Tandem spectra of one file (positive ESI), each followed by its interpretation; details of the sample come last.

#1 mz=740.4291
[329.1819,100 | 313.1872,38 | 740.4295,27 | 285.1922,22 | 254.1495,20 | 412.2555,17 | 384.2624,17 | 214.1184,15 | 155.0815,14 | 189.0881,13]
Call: Fragments with one fitting formula: 155.0815 C7H11N2O2+. RT = 3.2 min

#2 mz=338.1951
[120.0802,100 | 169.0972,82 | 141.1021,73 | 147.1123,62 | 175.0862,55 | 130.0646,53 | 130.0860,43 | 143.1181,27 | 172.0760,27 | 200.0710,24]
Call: Fragments with one fitting formula: 147.1123 C6H15N2O2+, 141.1021 C7H13N2O+, 130.0860 C6H12NO2+, 130.0646 C9H8N+, 120.0802 C8H10N+. RT = 2.7 min

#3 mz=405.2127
[188.0701,100 = C11H10NO2+ | 205.0968,34 = C11H13N2O2+ | 146.0599,22 = C9H8NO+ | 306.1431,17 = C15H20N3O4+ loss of C5H9NO | 189.0730,16 | 128.1049,15 | 173.1268,14 | 159.0913,14 = C10H11N2+ | 86.0949,9 | 129.0678,7]
Call: [M+H]+ of C20H28N4O5; probably CC(C)C(N)C(=O)NC(C(=O)NC(Cc1c[nH]c2ccccc12)C(=O)O)C(C)O or a near isomer. Class: Polypeptides. RT = 3.0 min.
Structure candidates for C20H28N4O5 [M+H]+, most likely first: CC(C)C(N)C(=O)NC(C(=O)NC(Cc1c[nH]c2ccccc12)C(=O)O)C(C)O: 72%; not listed: 28%

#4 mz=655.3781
[499.2846,100 = C22H39N6O7+ | 129.1022,51 = C6H13N2O+ | 173.0921,46 = C7H13N2O3+ | 155.0821,45 | 189.0865,42 = C7H13N2O4+ | 325.1880,31 = C16H21N8+ | 214.1188,31 = C9H16N3O3+ | 522.3086,30 | 268.1655,27 = C13H22N3O3+ | 540.3186,26]
Call: Best ion formula, uncertain: C29H51N8O9+. This spectrum alone may not be enough to confirm it. RT = 3.2 min

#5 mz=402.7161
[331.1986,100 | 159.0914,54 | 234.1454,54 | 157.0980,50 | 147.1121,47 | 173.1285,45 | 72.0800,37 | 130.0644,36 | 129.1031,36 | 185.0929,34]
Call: Fragments with one fitting formula: 173.1285 C8H17N2O2+, 159.0914 C10H11N2+, 147.1121 C6H15N2O2+, 130.0644 C9H8N+. RT = 2.6 min

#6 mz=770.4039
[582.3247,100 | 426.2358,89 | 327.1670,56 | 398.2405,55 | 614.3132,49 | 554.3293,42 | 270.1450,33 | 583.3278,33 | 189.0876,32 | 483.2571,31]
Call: Unknown. RT = 2.8 min

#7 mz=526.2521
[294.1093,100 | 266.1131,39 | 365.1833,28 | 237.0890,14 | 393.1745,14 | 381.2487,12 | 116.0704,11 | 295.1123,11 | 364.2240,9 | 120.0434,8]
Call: Fragments with one fitting formula: 116.0704 C5H10NO2+. RT = 2.5 min

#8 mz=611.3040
[136.0743,100 = C6H8N4+• | 143.0813,53 = C6H11N2O2+ | 223.1081,36 = C11H15N2O3+ | 212.1018,35 = C9H14N3O3+ | 173.0935,34 = C10H11N3+• | 299.1338,34 | 442.2317,34 = C24H32N3O5+ | 295.1649,33 | 171.0765,31 = C7H11N2O3+ | 147.0764,29 = C5H11N2O3+]
Call: C27H43N6O10+; most likely C27H42N6O10 as [M+H]+. No structure assigned. Class: Polypeptides. RT = 2.9 min

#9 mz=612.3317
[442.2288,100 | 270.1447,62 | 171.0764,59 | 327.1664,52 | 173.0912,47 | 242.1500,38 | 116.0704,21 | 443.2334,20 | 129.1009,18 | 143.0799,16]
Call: Fragments with one fitting formula: 173.0912 C7H13N2O3+, 171.0764 C7H11N2O3+, 116.0704 C5H10NO2+. RT = 2.9 min

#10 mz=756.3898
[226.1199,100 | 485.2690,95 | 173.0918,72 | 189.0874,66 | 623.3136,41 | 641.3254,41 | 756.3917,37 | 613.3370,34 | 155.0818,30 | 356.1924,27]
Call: Fragments with one fitting formula: 173.0918 C7H13N2O3+. RT = 3.2 min

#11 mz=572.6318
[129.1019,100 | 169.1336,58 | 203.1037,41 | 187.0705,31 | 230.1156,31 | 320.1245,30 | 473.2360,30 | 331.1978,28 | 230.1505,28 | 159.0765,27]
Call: Fragments with one fitting formula: 169.1336 C9H17N2O+, 159.0765 C6H11N2O3+, 129.1019 C6H13N2O+. RT = 2.5 min

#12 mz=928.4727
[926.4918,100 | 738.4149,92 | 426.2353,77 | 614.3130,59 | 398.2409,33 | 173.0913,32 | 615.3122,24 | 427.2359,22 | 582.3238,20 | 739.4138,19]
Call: Fragments with one fitting formula: 173.0913 C7H13N2O3+. RT = 3.1 min

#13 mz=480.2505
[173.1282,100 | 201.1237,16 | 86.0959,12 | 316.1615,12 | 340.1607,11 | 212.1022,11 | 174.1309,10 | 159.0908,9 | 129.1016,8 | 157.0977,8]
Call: Fragments with one fitting formula: 173.1282 C8H17N2O2+, 159.0908 C10H11N2+, 129.1016 C6H13N2O+, 86.0959 C5H12N+. Formula candidates: C22H39N3NaO5S+, score 0.09. RT = 2.8 min

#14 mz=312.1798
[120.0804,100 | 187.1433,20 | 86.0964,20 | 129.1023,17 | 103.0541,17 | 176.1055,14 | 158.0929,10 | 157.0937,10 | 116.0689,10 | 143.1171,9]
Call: Fragments with one fitting formula: 143.1171 C7H15N2O+, 129.1023 C6H13N2O+, 120.0804 C8H10N+, 103.0541 C8H7+, 86.0964 C5H12N+. Formula candidates: C16H26NO5+, score 0.13. RT = 2.6 min

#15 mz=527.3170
[129.1013,100 = C6H13N2O+ | 214.1180,97 = C9H16N3O3+ | 285.1919,89 = C13H25N4O3+ | 313.1859,84 = C14H25N4O4+ | 157.0964,64 = C7H13N2O2+ | 116.0697,42 = C5H10NO2+ | 256.1666,27 | 183.1479,26 = C10H19N2O+ | 72.0801,25 = C4H10N+ | 215.1348,25]
Call: C24H43N6O7+; most likely C24H42N6O7 as [M+H]+. No structure assigned. Class: Polypeptides. RT = 3.0 min.
Structure candidates for C24H42N6O7 [M+H]+, most likely first: CC(C)C(NC(=O)CN)C(=O)NCC(=O)NC(C(=O)NC(C(=O)N1CCCC1C(=O)O)C(C)C)C(C)C (in silico): 15%; not listed: 85%

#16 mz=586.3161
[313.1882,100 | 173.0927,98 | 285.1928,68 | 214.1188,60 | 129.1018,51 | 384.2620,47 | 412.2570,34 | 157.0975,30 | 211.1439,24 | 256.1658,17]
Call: Fragments with one fitting formula: 129.1018 C6H13N2O+. RT = 2.9 min

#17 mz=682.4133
[217.1187,100 | 254.1502,86 | 155.0816,72 = C7H11N2O2+ | 470.2609,51 | 226.1553,45 = C11H20N3O2+ | 466.3028,34 | 353.2174,22 = C17H29N4O4+ | 397.2433,19 | 189.0879,18 = C8H9N6+ | 284.1620,17 = C14H18N7+]
Call: Best ion formula, uncertain: C32H56N7O9+. RT = 3.2 min

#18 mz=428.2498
[129.1021,100 = C6H13N2O+ | 157.0967,70 = C7H13N2O2+ | 214.1185,65 = C9H16N3O3+ | 285.1911,18 = C13H25N4O3+ | 116.0699,16 = C5H10NO2+ | 267.1819,9 | 215.1222,8 | 130.1036,6 | 183.1488,6 = C10H19N2O+ | 72.0804,6 = C4H10N+]
Call: Tentatively CC(C)C(NC(=O)CN)C(=O)NCC(=O)NC(C(=O)N1CCCC1C(=O)O)C(C)C or a related isomer (C19H33N5O6, [M+H]+). Class: Polypeptides. RT = 2.6 min.
Structure candidates for C19H33N5O6 [M+H]+, most likely first: CC(C)C(NC(=O)CN)C(=O)NCC(=O)NC(C(=O)N1CCCC1C(=O)O)C(C)C: 61%; not listed: 39%

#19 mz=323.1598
[164.0705,100 = C9H10NO2+ | 136.0752,35 = C8H10NO+ | 124.0734,21 | 182.0809,17 = C9H12NO3+ | 165.0728,11 | 183.0855,4 | 247.1064,4 | 110.0723,4 | 138.0876,4 | 137.0756,3]
Call: Best ion formula, uncertain: C16H23N2O5+. RT = 3.2 min

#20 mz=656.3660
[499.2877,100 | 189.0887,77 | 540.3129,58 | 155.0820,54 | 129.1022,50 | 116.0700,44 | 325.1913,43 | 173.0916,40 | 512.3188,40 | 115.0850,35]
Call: Fragments with one fitting formula: 173.0916 C7H13N2O3+, 129.1022 C6H13N2O+, 116.0700 C5H10NO2+. RT = 3.2 min

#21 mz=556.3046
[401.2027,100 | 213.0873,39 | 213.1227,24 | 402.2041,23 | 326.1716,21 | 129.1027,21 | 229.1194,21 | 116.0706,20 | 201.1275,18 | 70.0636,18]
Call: Fragments with one fitting formula: 116.0706 C5H10NO2+. RT = 2.8 min

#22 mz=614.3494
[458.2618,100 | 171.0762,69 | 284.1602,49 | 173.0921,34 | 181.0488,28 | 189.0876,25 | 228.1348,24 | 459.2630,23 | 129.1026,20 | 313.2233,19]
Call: Fragments with one fitting formula: 173.0921 C7H13N2O3+, 171.0762 C7H11N2O3+. RT = 3.2 min

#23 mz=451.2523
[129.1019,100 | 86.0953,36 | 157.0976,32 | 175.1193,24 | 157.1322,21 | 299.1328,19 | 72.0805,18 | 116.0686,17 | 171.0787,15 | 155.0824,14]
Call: Fragments with one fitting formula: 129.1019 C6H13N2O+, 72.0805 C4H10N+. RT = 2.7 min

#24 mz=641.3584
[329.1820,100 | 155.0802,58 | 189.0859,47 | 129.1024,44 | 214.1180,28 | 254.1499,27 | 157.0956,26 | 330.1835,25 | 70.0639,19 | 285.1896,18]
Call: Fragments with one fitting formula: 129.1024 C6H13N2O+. RT = 3.1 min

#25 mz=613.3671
[613.3668,100 = C27H49N8O8+ (precursor) | 175.1180,20 = C6H15N4O2+ | 86.0956,13 = C5H12N+ | 458.2606,13 = C20H36N5O7+ | 129.1023,12 = C6H13N2O+ | 173.0925,10 = C7H13N2O3+ | 171.0769,10 = C7H11N2O3+ | 271.1779,9 | 187.1437,9 = C9H19N2O2+ | 70.0650,7 = C4H8N+]
Call: C27H49N8O8+; most likely C27H48N8O8 as [M+H]+. No structure assigned. Class: Polypeptides. This scan alone may not settle the call. RT = 3.2 min

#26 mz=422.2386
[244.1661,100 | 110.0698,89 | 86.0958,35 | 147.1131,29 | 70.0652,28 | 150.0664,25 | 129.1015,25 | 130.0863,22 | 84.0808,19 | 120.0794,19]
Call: Fragments with one fitting formula: 130.0863 C6H12NO2+, 129.1015 C6H13N2O+, 86.0958 C5H12N+, 84.0808 C5H10N+, 70.0652 C4H8N+. RT = 2.8 min

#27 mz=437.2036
[195.0763,100 = C9H11N2O3+ | 223.0712,96 = C10H11N2O4+ | 224.0742,13 | 116.0702,13 = C5H10NO2+ | 196.0797,11 | 294.1452,7 | 322.1386,4 = C15H20N3O5+ | 232.1435,4 | 133.0753,4 | 167.0820,3]
Call: Best ion formula, uncertain: C20H29N4O7+. RT = 2.5 min

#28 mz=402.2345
[129.1016,100 = C6H13N2O+ | 132.1008,56 = C6H14NO2+ | 189.1224,32 = C8H17N2O3+ | 86.0961,28 = C5H12N+ | 157.0962,28 = C7H13N2O2+ | 143.1167,19 = C7H15N2O+ | 72.0798,16 = C4H10N+ | 246.1479,15 = C15H20NO2+ | 214.1194,14 | 256.1256,12]
Call: C17H32N5O6+; most likely C17H31N5O6 as [M+H]+. No structure assigned. RT = 2.7 min.
Structure candidates for C17H31N5O6 [M+H]+, most likely first: CC(C)CC(NC(=O)CNC(=O)CNC(=O)C(NC(=O)CN)C(C)C)C(=O)O (in silico): 19%; not listed: 81%

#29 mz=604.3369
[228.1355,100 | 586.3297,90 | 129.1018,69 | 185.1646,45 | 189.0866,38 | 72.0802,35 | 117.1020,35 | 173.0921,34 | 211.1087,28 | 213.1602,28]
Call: Fragments with one fitting formula: 173.0921 C7H13N2O3+, 129.1018 C6H13N2O+, 117.1020 C5H13N2O+, 72.0802 C4H10N+. RT = 3.2 min

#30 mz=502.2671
[299.1392,100 = C17H19N2O3+ | 116.0700,62 = C5H10NO2+ | 387.2028,59 | 271.1426,34 = C16H19N2O2+ | 129.1025,34 = C6H13N2O+ | 157.0963,33 = C7H13N2O2+ | 316.1666,31 = C19H24O4+• | 245.1295,29 | 187.1079,24 = C8H15N2O3+ | 359.2082,24 = C21H29NO4+•]
Call: Best ion formula, uncertain: C25H36N5O6+. RT = 2.5 min

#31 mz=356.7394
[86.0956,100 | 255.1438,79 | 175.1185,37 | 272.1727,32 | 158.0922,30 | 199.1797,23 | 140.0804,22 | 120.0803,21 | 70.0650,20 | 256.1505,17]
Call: Fragments with one fitting formula: 120.0803 C8H10N+, 70.0650 C4H8N+. RT = 3.0 min

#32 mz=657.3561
[345.1766,100 | 171.0760,31 = C7H11N2O3+ | 214.1189,26 = C9H16N3O3+ | 270.1451,25 | 129.1016,24 = C6H13N2O+ | 157.0965,20 = C7H13N2O2+ | 285.1930,19 | 346.1792,16 | 313.1886,10 | 242.1492,10 = C11H20N3O3+]
Call: Best ion formula, uncertain: C28H49N8O10+. RT = 2.9 min

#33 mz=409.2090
[200.1395,100 = C9H18N3O2+ | 155.1178,60 = C8H15N2O+ | 183.1128,48 = C9H15N2O2+ | 86.0957,45 = C5H12N+ | 136.0754,38 = C8H10NO+ | 141.1022,35 = C7H13N2O+ | 165.0546,15 = C9H9O3+ | 182.0819,14 | 138.0903,13 = C8H12NO+ | 201.1401,10]
Call: Tentatively Asn-Leu-Tyr, CC(C)CC(NC(=O)C(N)CC(N)=O)C(=O)NC(Cc1ccc(O)cc1)C(=O)O or a related isomer (C19H28N4O6, [M+H]+). Class: Polypeptides. RT = 2.5 min.
Structure candidates for C19H28N4O6 [M+H]+, most likely first: Asn-Leu-Tyr, CC(C)CC(NC(=O)C(N)CC(N)=O)C(=O)NC(Cc1ccc(O)cc1)C(=O)O: 42%; Asn-Ile-Tyr, CCC(C)C(NC(=O)C(N)CC(N)=O)C(=O)NC(Cc1ccc(O)cc1)C(=O)O: 10%; not listed: 48%

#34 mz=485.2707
[173.0918,100 = C7H13N2O3+ | 129.1019,69 = C6H13N2O+ | 214.1193,65 | 157.0971,52 = C7H13N2O2+ | 285.1925,36 | 174.0967,12 | 70.0645,10 = C4H8N+ | 267.1830,8 | 286.2008,8 = C15H28NO4+ | 72.0806,7 = C4H10N+]
Call: C21H37N6O7+; most likely C21H36N6O7 as [M+H]+. No structure assigned. Class: Polypeptides. RT = 2.5 min.
Structure candidates for C21H36N6O7 [M+H]+, most likely first: CC(C)C(NC(=O)CN)C(=O)NCC(=O)NC(C(=O)N1CCCC1C(=O)NCC(=O)O)C(C)C (in silico): 19%; not listed: 81%

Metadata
Organism or sample type: Acinonyx jubatus
MS platform: maXis
Study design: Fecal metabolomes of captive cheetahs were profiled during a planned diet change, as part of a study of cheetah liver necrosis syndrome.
Run details: extract: 50% methanol; treatment: diet transition phase 3; method: C18 UHPLC, maXis Q-TOF, positive mode; material: feces
Data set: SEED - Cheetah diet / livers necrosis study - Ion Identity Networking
